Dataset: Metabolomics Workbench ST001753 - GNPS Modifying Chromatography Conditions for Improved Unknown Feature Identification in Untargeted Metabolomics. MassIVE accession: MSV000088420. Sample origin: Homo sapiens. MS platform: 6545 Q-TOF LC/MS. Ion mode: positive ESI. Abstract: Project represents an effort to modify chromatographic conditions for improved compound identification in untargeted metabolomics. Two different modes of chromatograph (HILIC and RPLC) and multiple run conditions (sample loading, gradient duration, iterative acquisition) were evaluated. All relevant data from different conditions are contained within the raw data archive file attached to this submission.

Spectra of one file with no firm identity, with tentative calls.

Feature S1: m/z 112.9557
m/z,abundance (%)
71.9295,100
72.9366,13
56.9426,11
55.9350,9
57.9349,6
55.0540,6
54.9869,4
Reads as inorganic or metal-containing ion. Confidence 0.80.

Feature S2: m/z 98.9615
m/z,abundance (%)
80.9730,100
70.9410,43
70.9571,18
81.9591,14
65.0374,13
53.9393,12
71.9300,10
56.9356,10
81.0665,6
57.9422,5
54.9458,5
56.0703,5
Reads as inorganic or metal-containing ion. Confidence 0.80.

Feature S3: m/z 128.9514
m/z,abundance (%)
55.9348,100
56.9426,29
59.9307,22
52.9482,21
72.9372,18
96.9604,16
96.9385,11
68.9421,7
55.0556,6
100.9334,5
Reads as inorganic or metal-containing ion. Confidence 0.80.

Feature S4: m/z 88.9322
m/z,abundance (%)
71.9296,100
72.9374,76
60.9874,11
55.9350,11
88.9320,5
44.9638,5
Reads as inorganic or metal-containing ion. Confidence 0.80.

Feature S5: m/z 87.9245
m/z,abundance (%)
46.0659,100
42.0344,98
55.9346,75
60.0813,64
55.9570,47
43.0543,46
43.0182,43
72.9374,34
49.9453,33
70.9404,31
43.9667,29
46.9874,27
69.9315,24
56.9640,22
Formula: undetermined. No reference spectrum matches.

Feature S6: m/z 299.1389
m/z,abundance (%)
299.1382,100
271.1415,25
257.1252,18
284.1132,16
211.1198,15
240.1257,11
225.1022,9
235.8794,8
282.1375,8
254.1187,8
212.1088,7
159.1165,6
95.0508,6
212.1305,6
Best ion formula, uncertain: C17H19N2O3+.

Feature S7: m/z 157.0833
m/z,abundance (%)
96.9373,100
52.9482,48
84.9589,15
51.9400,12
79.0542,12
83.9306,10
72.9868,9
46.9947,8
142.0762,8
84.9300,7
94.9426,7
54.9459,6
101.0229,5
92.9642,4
Reads as inorganic or metal-containing ion. Confidence 0.80.

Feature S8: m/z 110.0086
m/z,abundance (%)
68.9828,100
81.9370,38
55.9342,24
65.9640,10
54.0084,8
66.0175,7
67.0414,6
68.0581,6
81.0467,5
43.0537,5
Reads as inorganic or metal-containing ion. Confidence 0.80.

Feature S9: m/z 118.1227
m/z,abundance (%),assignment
59.0731,100,
58.0657,80,C3H8N+ (loss of C3H8O)
44.0499,24,C2H6N+ (loss of C4H10O)
45.0341,22,C2H5O+ (loss of C4H11N)
72.9374,19,
100.1113,16,C6H14N+ (loss of H2O)
72.0805,12,C4H10N+ (loss of C2H6O)
118.1228,9,C6H16NO+ precursor
46.0654,7,C2H8N+ (loss of C4H8O)
74.0961,6,C4H12N+ (loss of C2H4O)
73.9386,4,
[M+H]+ of C6H15NO, probably N,N-Diethylethanolamine, CCN(CC)CCO. Confidence 0.79.
Possible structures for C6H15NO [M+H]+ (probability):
- 0.79 N,N-Diethylethanolamine, CCN(CC)CCO
- 0.21 other

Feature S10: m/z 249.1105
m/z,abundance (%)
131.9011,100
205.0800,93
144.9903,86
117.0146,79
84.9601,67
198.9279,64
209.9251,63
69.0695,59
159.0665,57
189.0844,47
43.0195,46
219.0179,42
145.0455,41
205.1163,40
Low-mass fragments fit 69.0695 C5H9+. Formula: undetermined. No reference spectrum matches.

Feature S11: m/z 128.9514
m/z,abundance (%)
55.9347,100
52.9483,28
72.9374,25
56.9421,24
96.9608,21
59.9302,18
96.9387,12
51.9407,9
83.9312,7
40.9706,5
Reads as inorganic or metal-containing ion. Confidence 0.80.

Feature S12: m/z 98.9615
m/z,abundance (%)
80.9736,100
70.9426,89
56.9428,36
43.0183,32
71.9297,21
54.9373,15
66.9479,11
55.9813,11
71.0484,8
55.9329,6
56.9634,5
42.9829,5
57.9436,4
Reads as inorganic or metal-containing ion. Confidence 0.80.

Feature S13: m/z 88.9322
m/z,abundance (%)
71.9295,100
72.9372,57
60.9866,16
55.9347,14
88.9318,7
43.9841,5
Reads as inorganic or metal-containing ion. Confidence 0.80.

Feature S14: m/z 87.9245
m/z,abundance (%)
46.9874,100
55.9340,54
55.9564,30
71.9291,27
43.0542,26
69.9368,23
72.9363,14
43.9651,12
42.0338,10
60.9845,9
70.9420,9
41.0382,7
Reads as inorganic or metal-containing ion. Confidence 0.80.

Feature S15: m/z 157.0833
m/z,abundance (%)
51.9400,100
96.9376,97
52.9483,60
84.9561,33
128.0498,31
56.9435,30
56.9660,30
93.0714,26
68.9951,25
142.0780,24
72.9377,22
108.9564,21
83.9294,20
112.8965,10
Formula: undetermined. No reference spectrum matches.

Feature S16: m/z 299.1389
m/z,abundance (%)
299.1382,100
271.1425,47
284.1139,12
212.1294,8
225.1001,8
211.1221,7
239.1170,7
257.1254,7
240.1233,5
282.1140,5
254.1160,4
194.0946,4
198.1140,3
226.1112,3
Mass differences fit CO to 271.1425, C2H4O2 to 239.1170. Candidate ion formulas, none certain: C17H19N2O3+, score 0.98. The first would be C17H18N2O3 as [M+H]+. If C17H19N2O3+: peaks explained: 271.1425 C16H19N2O2+, 254.1160 C16H16NO2+, 239.1170 C15H15N2O+, 211.1221 C14H15N2+. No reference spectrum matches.

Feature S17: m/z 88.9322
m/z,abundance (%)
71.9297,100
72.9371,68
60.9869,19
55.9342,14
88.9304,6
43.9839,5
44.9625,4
Reads as inorganic or metal-containing ion. Confidence 0.80.

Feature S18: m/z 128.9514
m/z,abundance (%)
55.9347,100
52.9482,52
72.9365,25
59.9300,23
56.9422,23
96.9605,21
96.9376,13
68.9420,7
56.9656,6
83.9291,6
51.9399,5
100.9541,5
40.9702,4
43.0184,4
Reads as inorganic or metal-containing ion. Confidence 0.80.

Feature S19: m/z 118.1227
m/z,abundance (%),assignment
59.0734,100,
58.0654,64,C3H8N+ (loss of C3H8O)
44.0500,31,C2H6N+ (loss of C4H10O)
72.0810,21,C4H10N+ (loss of C2H6O)
100.1120,14,C6H14N+ (loss of H2O)
72.9372,12,
45.0339,12,C2H5O+ (loss of C4H11N)
118.1226,10,C6H16NO+ precursor
46.0654,9,C2H8N+ (loss of C4H8O)
74.0967,8,C4H12N+ (loss of C2H4O)
71.9301,6,
[M+H]+ of C6H15NO, probably N,N-Diethylethanolamine, CCN(CC)CCO. Confidence 0.79.
Possible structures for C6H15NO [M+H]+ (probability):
- 0.79 N,N-Diethylethanolamine, CCN(CC)CCO
- 0.21 other

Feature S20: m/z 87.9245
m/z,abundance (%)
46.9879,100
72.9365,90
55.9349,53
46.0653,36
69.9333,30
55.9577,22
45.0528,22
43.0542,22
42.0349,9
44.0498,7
Reads as inorganic or metal-containing ion. Confidence 0.80.

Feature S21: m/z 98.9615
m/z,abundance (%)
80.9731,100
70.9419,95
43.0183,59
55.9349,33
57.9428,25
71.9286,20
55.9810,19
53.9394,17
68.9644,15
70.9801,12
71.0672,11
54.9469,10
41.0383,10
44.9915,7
Reads as inorganic or metal-containing ion. Confidence 0.80.

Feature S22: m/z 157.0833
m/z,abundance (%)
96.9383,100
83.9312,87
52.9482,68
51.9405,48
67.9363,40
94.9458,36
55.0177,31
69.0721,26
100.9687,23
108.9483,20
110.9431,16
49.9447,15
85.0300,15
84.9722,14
Reads as inorganic or metal-containing ion. Confidence 0.80.

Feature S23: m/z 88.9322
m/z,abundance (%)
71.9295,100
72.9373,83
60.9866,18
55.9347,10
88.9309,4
Reads as inorganic or metal-containing ion. Confidence 0.80.

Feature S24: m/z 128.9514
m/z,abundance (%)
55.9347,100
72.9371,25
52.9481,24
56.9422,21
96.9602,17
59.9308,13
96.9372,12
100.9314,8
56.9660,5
Reads as inorganic or metal-containing ion. Confidence 0.80.

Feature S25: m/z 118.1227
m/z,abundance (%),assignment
58.0655,100,C3H8N+ (loss of C3H8O)
59.0733,97,
44.0500,42,C2H6N+ (loss of C4H10O)
72.0812,22,C4H10N+ (loss of C2H6O)
100.1122,16,C6H14N+ (loss of H2O)
74.0965,14,C4H12N+ (loss of C2H4O)
45.0341,13,C2H5O+ (loss of C4H11N)
118.1222,12,C6H16NO+ precursor
72.9336,12,
71.9299,8,
46.9877,5,
73.9388,5,
[M+H]+ of C6H15NO, probably N,N-Diethylethanolamine, CCN(CC)CCO. Confidence 0.79.
Possible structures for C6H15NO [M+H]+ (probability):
- 0.79 N,N-Diethylethanolamine, CCN(CC)CCO
- 0.21 other

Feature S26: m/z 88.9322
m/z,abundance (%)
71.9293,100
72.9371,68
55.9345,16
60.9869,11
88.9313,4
Reads as inorganic or metal-containing ion. Confidence 0.80.

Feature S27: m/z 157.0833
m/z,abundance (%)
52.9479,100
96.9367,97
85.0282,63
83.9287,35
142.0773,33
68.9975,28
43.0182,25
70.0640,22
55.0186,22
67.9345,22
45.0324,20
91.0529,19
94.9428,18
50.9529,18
Low-mass fragments fit 85.0282 C4H5O2+. Formula: undetermined. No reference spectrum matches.

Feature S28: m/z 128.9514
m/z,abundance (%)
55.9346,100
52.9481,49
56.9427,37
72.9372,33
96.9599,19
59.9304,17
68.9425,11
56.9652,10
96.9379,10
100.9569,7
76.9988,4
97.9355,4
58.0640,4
Reads as inorganic or metal-containing ion. Confidence 0.80.

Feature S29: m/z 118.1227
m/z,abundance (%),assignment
59.0733,100,
58.0654,62,C3H8N+ (loss of C3H8O)
44.0502,25,C2H6N+ (loss of C4H10O)
72.0813,21,C4H10N+ (loss of C2H6O)
100.1120,15,C6H14N+ (loss of H2O)
72.9356,13,
45.0343,12,C2H5O+ (loss of C4H11N)
71.9292,5,
118.1211,5,C6H16NO+ precursor
73.9379,5,
[M+H]+ of C6H15NO, probably N,N-Diethylethanolamine, CCN(CC)CCO. Class: Organonitrogen compounds. Confidence 0.79.
Possible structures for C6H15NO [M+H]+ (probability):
- 0.79 N,N-Diethylethanolamine, CCN(CC)CCO
- 0.21 other
